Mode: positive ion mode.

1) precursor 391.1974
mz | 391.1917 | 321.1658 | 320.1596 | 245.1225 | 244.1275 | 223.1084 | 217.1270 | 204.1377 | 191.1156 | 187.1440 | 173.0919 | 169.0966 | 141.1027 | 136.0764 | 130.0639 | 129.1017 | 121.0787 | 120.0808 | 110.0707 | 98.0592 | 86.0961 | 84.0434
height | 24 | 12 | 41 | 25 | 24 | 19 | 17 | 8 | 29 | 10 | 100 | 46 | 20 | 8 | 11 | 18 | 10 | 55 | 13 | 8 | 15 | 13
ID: Peaks explained: 173.0919 C7H13N2O3+, 120.0808 C8H10N+. Ion formula probably C19H27N4O5+. Eluted at 2.1 min.
Possible structures for C19H26N4O5 [M+H]+ (probability): NC(Cc1ccccc1)C(=O)N1CCC(C(=O)NCC(=O)NCC(=O)O)CC1 12%; CC(NC(=O)C1CCCN1C(=O)C(N)Cc1ccccc1)C(=O)NCC(=O)O (in silico) 4%; something else 84%

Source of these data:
Source given for the study: Homo sapiens
Acquired on: maXis
Study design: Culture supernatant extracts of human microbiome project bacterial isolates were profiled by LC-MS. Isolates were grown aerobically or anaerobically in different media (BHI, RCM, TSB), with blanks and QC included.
Strain: Staphylococcus epidermidis SK135
Setting: aerobic
Material: culture supernatant
Medium: tryptic soy broth
Method: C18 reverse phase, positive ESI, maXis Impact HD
Extract: SPE, 100% methanol elution
Project: HMP cultures full set
